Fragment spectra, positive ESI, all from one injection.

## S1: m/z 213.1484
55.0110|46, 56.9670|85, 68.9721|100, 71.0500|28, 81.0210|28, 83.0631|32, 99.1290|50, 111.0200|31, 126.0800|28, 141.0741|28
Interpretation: No formula scored well. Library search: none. Eluted at 54.8 min.

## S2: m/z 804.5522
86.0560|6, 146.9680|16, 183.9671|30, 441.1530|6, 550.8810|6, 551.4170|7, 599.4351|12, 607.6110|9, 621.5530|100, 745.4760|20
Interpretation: Tentative composition C44H80NNaO8P+. Eluted at 54.6 min.

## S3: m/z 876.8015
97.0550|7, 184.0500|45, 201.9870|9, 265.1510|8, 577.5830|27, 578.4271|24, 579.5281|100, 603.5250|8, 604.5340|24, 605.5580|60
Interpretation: Tentative composition C55H106NO6+. Some main peaks are unassigned, so the spectrum may be mixed. Eluted at 54.6 min.

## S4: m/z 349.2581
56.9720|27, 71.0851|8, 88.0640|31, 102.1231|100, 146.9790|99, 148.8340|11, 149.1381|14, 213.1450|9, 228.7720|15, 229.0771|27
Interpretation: No formula scored well. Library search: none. Eluted at 54.5 min.

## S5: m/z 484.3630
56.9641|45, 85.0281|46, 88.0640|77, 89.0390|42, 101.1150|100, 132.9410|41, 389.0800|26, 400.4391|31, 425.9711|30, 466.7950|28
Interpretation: Tentative composition C27H50NO6+. Some main peaks are unassigned, so the spectrum may be mixed. Eluted at 54.5 min.

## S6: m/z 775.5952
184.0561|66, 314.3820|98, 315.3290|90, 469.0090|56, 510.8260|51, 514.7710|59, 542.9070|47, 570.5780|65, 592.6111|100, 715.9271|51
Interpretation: Tentative composition C42H84N2O8P+. Some main peaks are unassigned, so the spectrum may be mixed. Eluted at 54.7 min.

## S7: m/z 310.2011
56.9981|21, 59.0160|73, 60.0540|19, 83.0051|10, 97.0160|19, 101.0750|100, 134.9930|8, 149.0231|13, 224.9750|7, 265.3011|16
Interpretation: Tentative composition C17H28NO4+. Some main peaks are unassigned, so the spectrum may be mixed. Eluted at 54.6 min.

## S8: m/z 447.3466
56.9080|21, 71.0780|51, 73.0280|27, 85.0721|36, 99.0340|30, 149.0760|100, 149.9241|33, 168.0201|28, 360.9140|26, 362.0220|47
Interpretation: Tentative composition C28H47O4+. Some main peaks are unassigned, so the spectrum may be mixed. Eluted at 54.7 min.

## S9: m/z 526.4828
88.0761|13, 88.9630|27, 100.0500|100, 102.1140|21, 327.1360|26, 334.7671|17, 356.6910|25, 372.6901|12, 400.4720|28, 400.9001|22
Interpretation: No formula scored well. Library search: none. Eluted at 54.5 min.

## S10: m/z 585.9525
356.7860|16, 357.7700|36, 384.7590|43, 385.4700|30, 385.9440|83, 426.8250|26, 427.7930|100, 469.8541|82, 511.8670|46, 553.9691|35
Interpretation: Likely inorganic or metal-containing ion. Eluted at 54.5 min.

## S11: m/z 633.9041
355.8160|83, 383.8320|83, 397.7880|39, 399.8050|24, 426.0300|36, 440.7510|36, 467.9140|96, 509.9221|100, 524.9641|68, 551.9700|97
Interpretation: Likely inorganic or metal-containing ion. Eluted at 54.7 min.

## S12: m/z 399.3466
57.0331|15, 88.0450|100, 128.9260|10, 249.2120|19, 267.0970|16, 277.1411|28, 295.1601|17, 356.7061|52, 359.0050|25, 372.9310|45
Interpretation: Tentative composition C24H47O4+. Some main peaks are unassigned, so the spectrum may be mixed. Eluted at 54.5 min.

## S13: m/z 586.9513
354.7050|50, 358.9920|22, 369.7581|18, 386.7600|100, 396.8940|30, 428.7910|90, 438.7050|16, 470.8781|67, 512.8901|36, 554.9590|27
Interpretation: Likely inorganic or metal-containing ion. Eluted at 54.7 min.

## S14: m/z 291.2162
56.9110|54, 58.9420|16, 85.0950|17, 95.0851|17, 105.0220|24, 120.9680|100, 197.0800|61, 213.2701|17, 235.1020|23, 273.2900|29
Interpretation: No formula scored well. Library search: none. Eluted at 54.5 min.

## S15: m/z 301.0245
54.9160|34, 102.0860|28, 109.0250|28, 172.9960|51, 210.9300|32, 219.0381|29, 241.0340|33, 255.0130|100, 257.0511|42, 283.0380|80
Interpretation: No formula scored well. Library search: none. Eluted at 54.5 min.

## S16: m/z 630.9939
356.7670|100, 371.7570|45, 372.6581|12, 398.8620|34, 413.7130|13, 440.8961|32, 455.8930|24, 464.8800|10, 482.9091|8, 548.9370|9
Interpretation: Likely inorganic or metal-containing ion. Eluted at 54.7 min.

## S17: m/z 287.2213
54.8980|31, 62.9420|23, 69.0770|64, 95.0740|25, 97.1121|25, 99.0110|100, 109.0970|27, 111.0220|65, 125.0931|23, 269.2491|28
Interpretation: Tentative composition C16H31O4+. A better scan would help confirm this. Some main peaks are unassigned, so the spectrum may be mixed. Eluted at 54.5 min.

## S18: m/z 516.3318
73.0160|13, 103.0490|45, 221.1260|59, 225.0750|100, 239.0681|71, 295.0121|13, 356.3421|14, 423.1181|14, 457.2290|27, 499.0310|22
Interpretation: Tentative composition C30H46NO6+. Eluted at 54.5 min.

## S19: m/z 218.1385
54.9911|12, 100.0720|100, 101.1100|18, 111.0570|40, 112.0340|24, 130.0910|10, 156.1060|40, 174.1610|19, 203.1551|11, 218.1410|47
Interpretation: Tentative composition C10H20NO4+. Some main peaks are unassigned, so the spectrum may be mixed. Eluted at 54.5 min.

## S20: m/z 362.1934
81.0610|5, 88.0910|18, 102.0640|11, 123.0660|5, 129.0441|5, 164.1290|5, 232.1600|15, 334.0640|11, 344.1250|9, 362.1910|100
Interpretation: No formula scored well. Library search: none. Eluted at 54.7 min.

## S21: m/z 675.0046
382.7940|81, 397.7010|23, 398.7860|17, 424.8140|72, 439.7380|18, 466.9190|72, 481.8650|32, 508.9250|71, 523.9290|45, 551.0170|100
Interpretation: Likely inorganic or metal-containing ion. Eluted at 54.5 min.

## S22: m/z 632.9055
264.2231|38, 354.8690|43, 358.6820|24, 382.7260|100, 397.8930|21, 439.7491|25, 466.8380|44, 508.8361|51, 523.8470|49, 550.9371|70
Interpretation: Likely inorganic or metal-containing ion. Eluted at 54.7 min.

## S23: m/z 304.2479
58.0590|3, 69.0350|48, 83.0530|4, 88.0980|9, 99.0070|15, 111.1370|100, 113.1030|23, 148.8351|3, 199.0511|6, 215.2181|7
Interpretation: Tentative composition C16H34NO4+. A better scan would help confirm this. Some main peaks are unassigned, so the spectrum may be mixed. Eluted at 54.5 min.

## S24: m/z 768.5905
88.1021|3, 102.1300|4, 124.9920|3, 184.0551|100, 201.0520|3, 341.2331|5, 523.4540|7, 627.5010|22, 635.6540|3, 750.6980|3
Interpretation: Tentative composition C44H83NO7P+. Some main peaks are unassigned, so the spectrum may be mixed. Eluted at 54.7 min.

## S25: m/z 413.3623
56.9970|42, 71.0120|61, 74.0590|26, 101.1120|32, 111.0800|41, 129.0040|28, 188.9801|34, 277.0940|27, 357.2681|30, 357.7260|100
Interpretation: No formula scored well. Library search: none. Eluted at 54.7 min.

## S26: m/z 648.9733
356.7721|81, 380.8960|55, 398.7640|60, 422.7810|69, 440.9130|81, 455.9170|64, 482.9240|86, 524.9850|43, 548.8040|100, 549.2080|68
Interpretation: Likely inorganic or metal-containing ion. Eluted at 54.6 min.

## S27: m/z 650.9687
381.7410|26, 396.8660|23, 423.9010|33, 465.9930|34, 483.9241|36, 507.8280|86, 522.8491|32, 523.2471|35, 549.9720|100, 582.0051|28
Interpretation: Likely inorganic or metal-containing ion. Eluted at 54.7 min.

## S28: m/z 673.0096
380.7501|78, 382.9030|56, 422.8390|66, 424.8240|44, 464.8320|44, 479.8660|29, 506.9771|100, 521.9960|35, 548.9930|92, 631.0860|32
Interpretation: Likely inorganic or metal-containing ion. Eluted at 54.6 min.

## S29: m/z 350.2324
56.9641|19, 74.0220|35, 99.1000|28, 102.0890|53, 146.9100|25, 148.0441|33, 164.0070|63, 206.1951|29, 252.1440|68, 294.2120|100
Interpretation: Tentative composition C20H32NO4+. Some main peaks are unassigned, so the spectrum may be mixed. Eluted at 54.8 min.

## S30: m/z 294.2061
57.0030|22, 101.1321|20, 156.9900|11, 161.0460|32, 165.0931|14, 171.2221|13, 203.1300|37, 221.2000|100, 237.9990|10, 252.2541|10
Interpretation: Tentative composition C17H28NO3+. Eluted at 54.6 min.

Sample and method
Species: Homo sapiens
Mass spectrometer: Orbitrap Eclipse
Preparation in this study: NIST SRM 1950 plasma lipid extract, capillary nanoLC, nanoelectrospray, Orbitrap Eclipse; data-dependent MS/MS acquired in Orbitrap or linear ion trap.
Method: MS/MS in quadrupole linear ion trap
Material: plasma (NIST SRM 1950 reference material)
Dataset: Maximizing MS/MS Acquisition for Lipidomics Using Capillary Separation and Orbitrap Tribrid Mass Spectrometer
Keywords: lipidomics, nanoLC, tribrid instrument
Accession: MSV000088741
